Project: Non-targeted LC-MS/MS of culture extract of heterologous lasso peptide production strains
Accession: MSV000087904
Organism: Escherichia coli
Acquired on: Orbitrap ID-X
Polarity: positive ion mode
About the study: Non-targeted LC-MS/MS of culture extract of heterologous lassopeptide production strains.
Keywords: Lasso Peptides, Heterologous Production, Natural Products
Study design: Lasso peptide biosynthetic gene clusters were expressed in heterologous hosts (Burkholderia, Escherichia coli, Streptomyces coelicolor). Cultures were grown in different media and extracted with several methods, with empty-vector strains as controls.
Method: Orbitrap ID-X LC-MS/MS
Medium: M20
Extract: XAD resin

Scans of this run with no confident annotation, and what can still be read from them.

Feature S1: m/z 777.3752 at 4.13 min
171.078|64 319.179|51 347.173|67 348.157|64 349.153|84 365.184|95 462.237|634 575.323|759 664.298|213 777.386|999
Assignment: Best ion formula, uncertain: C33H54N8NaO12+.
Assigned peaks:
- 171.078 C10H12NaO+
- 319.179 C19H24N2NaO+
- 462.237 C25H33N3NaO4+

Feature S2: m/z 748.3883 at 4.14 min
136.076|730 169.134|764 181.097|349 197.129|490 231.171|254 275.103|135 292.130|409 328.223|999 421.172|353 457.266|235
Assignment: Tentatively CC(C)CC(NC(=O)C(NC(=O)C1CCCN1C(=O)C(CCC(=O)O)NC(=O)C(CCC(N)=O)NC(=O)C(N)Cc1ccc(O)cc1)C(C)C)C(=O)O or a related isomer (C35H53N7O11, [M+H]+). Class: Carboxylic acids and derivatives.
Assigned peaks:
- 136.076 C8H10NO+
- 169.134 C9H17N2O+
- 181.097 C9H13N2O2+
- 197.129 C10H17N2O2+
- 231.171 C11H23N2O3+
- 328.223 C16H30N3O4+
Ranked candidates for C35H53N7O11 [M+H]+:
- CC(C)CC(NC(=O)C(NC(=O)C1CCCN1C(=O)C(CCC(=O)O)NC(=O)C(CCC(N)=O)NC(=O)C(N)Cc1ccc(O)cc1)C(C)C)C(=O)O: 37%
- not listed: 63%

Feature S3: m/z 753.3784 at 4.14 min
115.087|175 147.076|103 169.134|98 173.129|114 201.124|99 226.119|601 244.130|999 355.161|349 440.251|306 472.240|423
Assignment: C33H53N8O12+; most likely C33H52N8O12 as [M+H]+. No structure assigned.
Assigned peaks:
- 115.087 C5H11N2O+
- 147.076 C5H11N2O3+
- 169.134 C9H17N2O+
- 173.129 C8H17N2O2+
- 201.124 C9H17N2O3+
- 226.119 C10H16N3O3+
- 244.130 C10H18N3O4+

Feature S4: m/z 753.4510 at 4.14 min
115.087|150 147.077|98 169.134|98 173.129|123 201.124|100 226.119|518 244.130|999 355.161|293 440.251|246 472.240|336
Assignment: C35H61N8O10+; most likely C35H60N8O10 as [M+H]+. No structure assigned. Class: Polypeptides. A better scan would help confirm this.
Assigned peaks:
- 115.087 C5H11N2O+
- 147.077 C5H11N2O3+
- 169.134 C9H17N2O+
- 173.129 C8H17N2O2+
- 201.124 C9H17N2O3+
- 226.119 C10H16N3O3+
- 244.130 C10H18N3O4+
- 472.240 C20H34N5O8+

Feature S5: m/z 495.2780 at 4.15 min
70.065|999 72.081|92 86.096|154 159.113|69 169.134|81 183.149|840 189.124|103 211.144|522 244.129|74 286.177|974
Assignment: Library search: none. Candidate ion formulas, none certain: C19H39N6O9+ 0.30. By mass alone: 169.134 C9H17N2O+, 159.113 C7H15N2O2+, 86.096 C5H12N+, 72.081 C4H10N+, 70.065 C4H8N+.

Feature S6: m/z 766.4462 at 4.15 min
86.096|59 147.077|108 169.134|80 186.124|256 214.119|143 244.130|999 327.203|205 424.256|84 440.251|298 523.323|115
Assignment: C35H60N9O10+; most likely C35H59N9O10 as [M+H]+. No structure assigned.
Assigned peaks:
- 86.096 C5H12N+
- 147.077 C5H11N2O3+
- 169.134 C9H17N2O+
- 186.124 C8H16N3O2+
- 214.119 C9H16N3O3+
- 244.130 C10H18N3O4+

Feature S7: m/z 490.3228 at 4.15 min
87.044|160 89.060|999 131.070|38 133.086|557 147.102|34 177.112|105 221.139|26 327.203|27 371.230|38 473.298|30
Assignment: [M+NH4]+ of C21H44O11, probably COCCOCCOCCOCCOCCOCCOCCOCCOCCOCCO. Class: Organooxygen compounds.
Assigned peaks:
- 87.044 C4H7O2+
- 89.060 C4H9O2+
- 177.112 C8H17O4+
Ranked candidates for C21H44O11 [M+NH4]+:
- COCCOCCOCCOCCOCCOCCOCCOCCOCCOCCO: 73%
- not listed: 27%

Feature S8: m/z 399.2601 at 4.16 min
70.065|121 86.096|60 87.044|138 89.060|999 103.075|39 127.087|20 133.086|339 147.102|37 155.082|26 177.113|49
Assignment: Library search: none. Candidate ion formulas, none certain: C19H35N4O5+ 0.11. By mass alone: 89.060 C4H9O2+, 87.044 C4H7O2+, 86.096 C5H12N+, 70.065 C4H8N+.

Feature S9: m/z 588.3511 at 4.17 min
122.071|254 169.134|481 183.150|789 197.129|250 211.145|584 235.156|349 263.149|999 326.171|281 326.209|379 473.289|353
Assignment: Best ion formula, uncertain: C29H46N7O6+.
Assigned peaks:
- 122.071 C6H8N3+
- 169.134 C9H17N2O+
- 183.150 C10H19N2O+
- 197.129 C10H17N2O2+
- 211.145 C11H19N2O2+
- 235.156 C12H19N4O+
- 263.149 C12H23O6+
- 326.209 C17H24N7+

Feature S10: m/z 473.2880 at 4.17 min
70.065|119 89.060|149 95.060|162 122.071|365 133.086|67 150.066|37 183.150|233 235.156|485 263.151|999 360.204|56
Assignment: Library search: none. Candidate ion formulas, none certain: C24H37N6O4+ 0.17. By mass alone: 122.071 C6H8N3+, 95.060 C5H7N2+, 89.060 C4H9O2+, 70.065 C4H8N+.

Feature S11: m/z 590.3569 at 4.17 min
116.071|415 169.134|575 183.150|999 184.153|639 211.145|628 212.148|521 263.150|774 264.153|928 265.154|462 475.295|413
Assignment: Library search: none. Formula: undetermined. By mass alone: 169.134 C9H17N2O+, 116.071 C5H10NO2+.

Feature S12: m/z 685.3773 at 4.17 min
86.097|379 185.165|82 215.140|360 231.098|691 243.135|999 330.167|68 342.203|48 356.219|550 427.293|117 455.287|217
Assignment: C31H53N6O11+; most likely C31H52N6O11 as [M+H]+. No structure assigned. Class: Carboxylic acids and derivatives.
Assigned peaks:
- 86.097 C5H12N+
- 185.165 C10H21N2O+
- 215.140 C10H19N2O3+
- 330.167 C14H24N3O6+
- 342.203 C16H28N3O5+
- 356.219 C17H30N3O5+
- 427.293 C21H39N4O5+

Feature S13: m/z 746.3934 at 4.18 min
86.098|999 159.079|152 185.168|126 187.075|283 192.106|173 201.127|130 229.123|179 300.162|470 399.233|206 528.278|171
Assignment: C32H56N7O13+; most likely C32H55N7O13 as [M+H]+. No structure assigned. Class: Carboxylic acids and derivatives. A better scan would help confirm this.
Assigned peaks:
- 159.079 C9H9N3+•
- 187.075 C12H11O2+
- 201.127 C14H17O+
- 229.123 C15H17O2+
- 300.162 C7H22N7O6+

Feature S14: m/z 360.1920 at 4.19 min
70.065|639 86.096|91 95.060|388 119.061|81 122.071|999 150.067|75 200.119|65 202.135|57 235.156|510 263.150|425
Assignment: Best ion formula, uncertain: C19H26N3O4+. May be an in-source fragment.
Assigned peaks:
- 70.065 C4H8N+
- 86.096 C5H12N+
- 95.060 C5H7N2+
- 119.061 C7H7N2+
- 122.071 C6H8N3+
- 150.067 C7H8N3O+
- 200.119 C12H14N3+ (loss of C7H12O4)
- 202.135 C12H16N3+ (loss of C7H10O4)
- 235.156 C14H21NO2+•

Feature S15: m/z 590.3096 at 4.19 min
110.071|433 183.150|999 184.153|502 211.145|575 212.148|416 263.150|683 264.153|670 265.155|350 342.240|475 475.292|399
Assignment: Best ion formula, uncertain: C29H42N5O8+. What was isolated is the M+2 isotope of that ion.

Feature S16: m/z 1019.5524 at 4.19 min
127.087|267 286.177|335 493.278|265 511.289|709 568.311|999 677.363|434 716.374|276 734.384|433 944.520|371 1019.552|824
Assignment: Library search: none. Formula: undetermined. Precursor loses C2H5NO2 to 944.520. By mass alone: 127.087 C6H11N2O+.

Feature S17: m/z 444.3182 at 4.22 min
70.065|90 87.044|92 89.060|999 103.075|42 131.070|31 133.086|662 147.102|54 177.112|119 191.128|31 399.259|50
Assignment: Best ion formula, uncertain: C20H46NO9+.
Assigned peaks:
- 70.065 C4H8N+
- 87.044 C4H7O2+
- 89.060 C4H9O2+
- 103.075 C5H11O2+
- 147.102 C7H15O3+
- 177.112 C8H17O4+
- 399.259 C18H39O9+ (loss of C2H7N)

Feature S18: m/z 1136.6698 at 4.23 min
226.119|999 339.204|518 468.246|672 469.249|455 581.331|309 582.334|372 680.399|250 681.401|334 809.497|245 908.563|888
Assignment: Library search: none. Formula: undetermined.

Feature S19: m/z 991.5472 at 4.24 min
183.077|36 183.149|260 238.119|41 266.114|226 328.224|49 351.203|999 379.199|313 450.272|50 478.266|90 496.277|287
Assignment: Best ion formula, uncertain: C46H75N10O14+.
Assigned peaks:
- 183.149 C10H19N2O+
- 238.119 C11H16N3O3+
Ranked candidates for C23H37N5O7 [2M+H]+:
- CCC(C)C(NC(=O)C1CCCN1C(=O)CNC(=O)C1CCC(=O)N1)C(=O)NC(C(=O)O)C(C)C (in silico): 10%
- not listed: 90%

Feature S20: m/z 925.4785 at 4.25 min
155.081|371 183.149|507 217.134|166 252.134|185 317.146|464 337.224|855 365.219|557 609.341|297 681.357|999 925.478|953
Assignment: Best ion formula, uncertain: C44H65N10O12+.
Assigned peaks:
- 155.081 C7H11N2O2+
- 183.149 C10H19N2O+
- 217.134 C13H17N2O+
- 252.134 C12H18N3O3+
- 337.224 C17H29N4O3+
- 925.478 C44H65N10O12+ precursor

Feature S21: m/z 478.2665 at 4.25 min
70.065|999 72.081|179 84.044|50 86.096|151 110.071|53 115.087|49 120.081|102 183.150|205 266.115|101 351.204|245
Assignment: Best ion formula, uncertain: C23H36N5O6+.
Assigned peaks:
- 70.065 C4H8N+
- 72.081 C4H10N+
- 84.044 C4H6NO+
- 86.096 C5H12N+
- 110.071 C5H8N3+
- 115.087 C5H11N2O+
- 120.081 C8H10N+
- 183.150 C10H19N2O+
- 266.115 C14H18O5+•

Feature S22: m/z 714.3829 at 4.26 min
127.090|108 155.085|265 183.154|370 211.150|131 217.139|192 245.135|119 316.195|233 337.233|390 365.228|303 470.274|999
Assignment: C35H52N7O9+; most likely C35H51N7O9 as [M+H]+. No structure assigned. Class: Polypeptides. A better scan would help confirm this.
Assigned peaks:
- 155.085 C12H11+
- 245.135 C8H17N6O3+
- 316.195 C8H26N7O6+
- 337.233 C15H33N2O6+
Ranked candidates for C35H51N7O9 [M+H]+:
- CCC(C)C(NC(=O)C1CCCN1C(=O)CNC(=O)C1CCCN1C(=O)C(Cc1ccccc1)NC(=O)C1CCCN1)C(=O)NC(CO)C(=O)O (in silico): 11%
- not listed: 89%

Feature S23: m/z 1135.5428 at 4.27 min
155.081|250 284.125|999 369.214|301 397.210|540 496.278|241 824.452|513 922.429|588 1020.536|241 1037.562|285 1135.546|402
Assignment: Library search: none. Formula: undetermined. Precursor loses H3PO4 to 1037.562. By mass alone: 155.081 C7H11N2O2+.

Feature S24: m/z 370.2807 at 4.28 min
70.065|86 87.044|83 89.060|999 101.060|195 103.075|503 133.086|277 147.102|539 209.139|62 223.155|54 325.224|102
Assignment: C17H40NO7+; most likely C17H36O7 as [M+NH4]+. No structure assigned.
Assigned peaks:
- 87.044 C4H7O2+
- 89.060 C4H9O2+
- 101.060 C5H9O2+
- 103.075 C5H11O2+
- 147.102 C7H15O3+
- 209.139 C9H21O5+ (loss of C8H19NO2)

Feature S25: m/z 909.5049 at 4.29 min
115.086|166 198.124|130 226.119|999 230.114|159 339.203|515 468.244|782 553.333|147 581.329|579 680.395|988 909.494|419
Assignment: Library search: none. Formula: undetermined. By mass alone: 115.086 C5H11N2O+.

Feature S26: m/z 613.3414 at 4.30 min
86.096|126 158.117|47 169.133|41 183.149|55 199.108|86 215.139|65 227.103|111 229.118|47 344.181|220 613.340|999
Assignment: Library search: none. Formula: undetermined. By mass alone: 158.117 C8H16NO2+, 86.096 C5H12N+.

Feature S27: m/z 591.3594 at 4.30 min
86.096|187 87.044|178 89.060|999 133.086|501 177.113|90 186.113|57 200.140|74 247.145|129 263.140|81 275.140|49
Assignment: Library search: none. Formula: undetermined. By mass alone: 89.060 C4H9O2+, 87.044 C4H7O2+, 86.096 C5H12N+.

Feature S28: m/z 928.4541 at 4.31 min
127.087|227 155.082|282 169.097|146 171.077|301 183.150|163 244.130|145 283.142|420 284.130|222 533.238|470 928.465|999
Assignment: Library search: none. Formula: undetermined. By mass alone: 171.077 C7H11N2O3+, 169.097 C8H13N2O2+, 155.082 C7H11N2O2+, 127.087 C6H11N2O+.

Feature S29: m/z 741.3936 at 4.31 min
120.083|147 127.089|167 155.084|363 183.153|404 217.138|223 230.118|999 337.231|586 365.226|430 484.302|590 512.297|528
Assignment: C36H53N8O9+; most likely C36H52N8O9 as [M+H]+. No structure assigned.
Assigned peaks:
- 230.118 C14H16NO2+
- 337.231 C11H29N8O4+
Ranked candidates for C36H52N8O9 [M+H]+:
- CCC(C)C(NC(=O)C1CCCN1C(=O)CNC(=O)C1CCCN1C(=O)C(N)Cc1ccccc1)C(=O)N1CCCC1C(=O)NC(CC(N)=O)C(=O)O: 47%
- not listed: 53%

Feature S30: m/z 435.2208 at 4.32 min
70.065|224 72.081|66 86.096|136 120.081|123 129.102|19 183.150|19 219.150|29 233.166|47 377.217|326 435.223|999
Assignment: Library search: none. Candidate ion formulas, none certain: C16H31N6O8+ 0.10. By mass alone: 129.102 C6H13N2O+, 120.081 C8H10N+, 86.096 C5H12N+, 72.081 C4H10N+, 70.065 C4H8N+.

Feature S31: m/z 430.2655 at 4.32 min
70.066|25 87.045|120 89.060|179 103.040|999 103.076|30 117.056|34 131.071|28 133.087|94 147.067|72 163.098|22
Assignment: Tentatively CCOC(=O)COCCOCCOCCOCCOCCOCCOCCO (C18H36O10, [M+NH4]+). Class: Carboxylic acids and derivatives.
Assigned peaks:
- 87.045 C4H7O2+
- 89.060 C4H9O2+
- 103.040 C4H7O3+
Ranked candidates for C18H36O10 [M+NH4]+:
- CCOC(=O)COCCOCCOCCOCCOCCOCCOCCO: 68%
- COC(=O)CCOCCOCCOCCOCCOCCOCCOCCO: 5%
- not listed: 27%

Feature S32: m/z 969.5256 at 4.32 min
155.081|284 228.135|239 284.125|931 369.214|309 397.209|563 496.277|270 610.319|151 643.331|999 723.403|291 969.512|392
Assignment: Tentatively CCC(C)C(NC(=O)C(CCC(=O)O)NC(=O)CNC(=O)C1CCCN1C(=O)C(NC(=O)C(CC(N)=O)NC(=O)C(N)CC(C)C)C(C)C)C(=O)NC(C(=O)NC(CCC(=O)O)C(=O)O)C(C)C or a related isomer (C43H72N10O15, [M+H]+). A better scan would help confirm this.
Assigned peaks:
- 155.081 C7H11N2O2+
- 228.135 C10H18N3O3+

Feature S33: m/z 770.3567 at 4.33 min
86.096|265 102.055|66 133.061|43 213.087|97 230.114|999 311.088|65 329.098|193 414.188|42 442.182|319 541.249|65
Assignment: C33H52N7O14+; most likely C33H51N7O14 as [M+H]+. No structure assigned. Class: Carboxylic acids and derivatives.
Assigned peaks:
- 86.096 C5H12N+
- 102.055 C4H8NO2+
- 133.061 C4H9N2O3+
- 213.087 C9H13N2O4+
- 230.114 C9H16N3O4+

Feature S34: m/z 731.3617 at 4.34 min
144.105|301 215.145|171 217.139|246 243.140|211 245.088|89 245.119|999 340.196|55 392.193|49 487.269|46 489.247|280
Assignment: C35H52N7O8S+; most likely C35H51N7O8S as [M+H]+. No structure assigned. What was isolated is the M+1 isotope of that ion.
